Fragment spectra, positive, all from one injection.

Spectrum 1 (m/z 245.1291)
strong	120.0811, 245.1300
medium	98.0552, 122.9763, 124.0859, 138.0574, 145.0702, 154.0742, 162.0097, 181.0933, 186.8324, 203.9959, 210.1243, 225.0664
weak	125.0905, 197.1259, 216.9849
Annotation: Likely formula C14H16N2O2 ([M+H]+, ion C14H17N2O2+). It comes off at 4.7 min.

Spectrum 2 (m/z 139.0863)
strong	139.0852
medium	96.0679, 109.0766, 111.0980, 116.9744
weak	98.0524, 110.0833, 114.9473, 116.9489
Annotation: Likely formula C7H10N2O ([M+H]+, ion C7H11N2O+). (p = 0.74). It comes off at 4.9 min.
Fragment ions: 139.0852 = C7H11N2O+ precursor | 109.0766 = C6H9N2+ loss of CH2O

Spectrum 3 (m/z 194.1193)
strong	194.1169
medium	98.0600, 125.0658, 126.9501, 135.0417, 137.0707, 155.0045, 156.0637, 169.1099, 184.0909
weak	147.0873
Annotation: Best ion formula, uncertain: C11H16NO2+. A better scan would help confirm this. It comes off at 4.9 min.

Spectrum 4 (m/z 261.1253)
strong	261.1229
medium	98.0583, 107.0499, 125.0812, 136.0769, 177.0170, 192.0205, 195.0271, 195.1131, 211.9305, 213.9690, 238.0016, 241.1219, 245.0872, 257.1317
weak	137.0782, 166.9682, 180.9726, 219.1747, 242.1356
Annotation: Best ion formula, uncertain: C14H17N2O3+. A better scan would help confirm this. It comes off at 5.1 min.

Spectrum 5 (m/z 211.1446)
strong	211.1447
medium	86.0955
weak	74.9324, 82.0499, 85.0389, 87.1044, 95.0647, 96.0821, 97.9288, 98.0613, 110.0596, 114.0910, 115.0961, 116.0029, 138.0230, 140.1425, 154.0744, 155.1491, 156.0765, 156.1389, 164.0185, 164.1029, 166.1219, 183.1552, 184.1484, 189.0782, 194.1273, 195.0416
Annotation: Best ion formula, uncertain: C11H19N2O2+. (p = 0.54). It comes off at 5.1 min.
Fragment ions: 211.1447 = C11H19N2O2+ precursor | 166.1219 = C10H16NO+ loss of CH3NO | 156.1389 = C9H18NO+ loss of C2HNO | 140.1425 = C9H18N+ loss of C2HNO2 | 114.0910 = C6H12NO+ loss of C5H7NO | 110.0596 = C6H8NO+ loss of C5H11NO | 98.0613 = C5H8NO+ loss of C6H11NO | 96.0821 = C6H10N+ loss of C5H9NO2 | 86.0955 = C5H12N+ loss of C6H7NO2 | 85.0389 = C3H5N2O+ loss of C8H14O

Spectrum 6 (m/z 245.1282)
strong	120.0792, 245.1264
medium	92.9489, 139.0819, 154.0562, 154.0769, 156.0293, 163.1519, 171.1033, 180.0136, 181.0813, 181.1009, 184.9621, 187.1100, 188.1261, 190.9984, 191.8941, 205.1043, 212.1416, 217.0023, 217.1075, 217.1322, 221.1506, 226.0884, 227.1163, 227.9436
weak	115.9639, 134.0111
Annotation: Best ion formula, uncertain: C14H17N2O2+. It comes off at 5.2 min.

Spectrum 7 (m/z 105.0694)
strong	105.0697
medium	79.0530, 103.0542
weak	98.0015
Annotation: Ion formula C8H9+; adduct and structure open. It comes off at 5.3 min.

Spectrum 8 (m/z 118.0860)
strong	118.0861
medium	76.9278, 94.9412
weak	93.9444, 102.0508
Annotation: Best ion formula, uncertain: C5H12NO2+. It comes off at 5.4 min.

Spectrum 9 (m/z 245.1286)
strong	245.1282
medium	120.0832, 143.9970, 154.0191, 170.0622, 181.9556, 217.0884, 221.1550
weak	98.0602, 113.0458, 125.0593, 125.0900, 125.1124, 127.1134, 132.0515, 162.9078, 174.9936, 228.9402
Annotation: Ion formula C14H17N2O2+; adduct and structure open. A better scan would help confirm this. It comes off at 5.7 min.

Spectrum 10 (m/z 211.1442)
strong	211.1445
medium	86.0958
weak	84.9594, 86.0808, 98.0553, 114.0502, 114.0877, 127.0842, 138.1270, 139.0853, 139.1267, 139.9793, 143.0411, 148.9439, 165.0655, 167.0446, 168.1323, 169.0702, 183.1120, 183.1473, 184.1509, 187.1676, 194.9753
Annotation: Ion formula C11H19N2O2+; adduct and structure open. It comes off at 5.9 min.

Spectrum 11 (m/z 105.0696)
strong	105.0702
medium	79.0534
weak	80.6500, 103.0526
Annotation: Ion formula C8H9+; adduct and structure open. (p = 1.00). It comes off at 5.9 min.
Fragment ions: 105.0702 = C8H9+ precursor | 79.0534 = C6H7+ loss of C2H2
Chance of each structure for C8H10O [M+H-H2O]+: 1-Phenylethanol, CC(O)c1ccccc1 (0.29) | 1-ethenylcyclohexa-2,4-dien-1-ol, C=CC1(O)C=CC=CC1 (0.04) | other (0.67)

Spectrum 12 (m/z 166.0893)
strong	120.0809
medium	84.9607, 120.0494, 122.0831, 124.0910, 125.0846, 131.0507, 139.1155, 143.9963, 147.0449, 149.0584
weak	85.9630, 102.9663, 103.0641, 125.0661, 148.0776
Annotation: Neutral losses: H2O + NH3 to 131.0507. No confident formula. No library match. It comes off at 5.9 min.

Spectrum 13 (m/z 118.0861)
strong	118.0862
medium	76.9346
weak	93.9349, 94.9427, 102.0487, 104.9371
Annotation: Best ion formula, uncertain: C5H12NO2+. It comes off at 5.9 min.

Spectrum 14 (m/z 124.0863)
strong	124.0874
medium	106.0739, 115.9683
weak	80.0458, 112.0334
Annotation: Best ion formula, uncertain: C6H10N3+. A better scan would help confirm this. It comes off at 6.1 min.

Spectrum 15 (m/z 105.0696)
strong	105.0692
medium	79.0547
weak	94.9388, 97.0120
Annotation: Best ion formula, uncertain: C8H9+. (p = 0.86). It comes off at 6.4 min.
Fragment ions: 105.0692 = C8H9+ precursor | 79.0547 = C6H7+ loss of C2H2

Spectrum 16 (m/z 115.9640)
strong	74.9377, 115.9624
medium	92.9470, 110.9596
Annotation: Likely inorganic or metal-containing ion. (p = 0.80). It comes off at 6.5 min.

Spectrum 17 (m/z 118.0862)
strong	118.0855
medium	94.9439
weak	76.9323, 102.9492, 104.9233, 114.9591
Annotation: Best ion formula, uncertain: C5H12NO2+. It comes off at 6.5 min.

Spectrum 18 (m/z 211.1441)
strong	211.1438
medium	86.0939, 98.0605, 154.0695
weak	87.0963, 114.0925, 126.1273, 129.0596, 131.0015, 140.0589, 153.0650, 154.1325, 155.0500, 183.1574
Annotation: [M+H]+ of C11H18N2O2; a weak lead is Cyclo(proline-leucine), CC(C)CC1NC(=O)C2CCCN2C1=O or something close to it. It comes off at 6.9 min.

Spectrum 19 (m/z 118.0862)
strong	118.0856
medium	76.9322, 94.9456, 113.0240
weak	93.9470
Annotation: Ion formula C5H12NO2+; adduct and structure open. A better scan would help confirm this. It comes off at 7.0 min.

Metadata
Organism listed for the study: Escherichia coli
Instrument: maXis 4G
Study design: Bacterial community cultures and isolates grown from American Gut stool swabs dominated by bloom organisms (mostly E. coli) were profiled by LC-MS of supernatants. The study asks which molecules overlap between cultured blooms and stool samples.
Extract: solid-phase extraction, methanol eluate
Medium: tryptic soy broth
Material: culture supernatant
Study: AMG Bloom Attack
MassIVE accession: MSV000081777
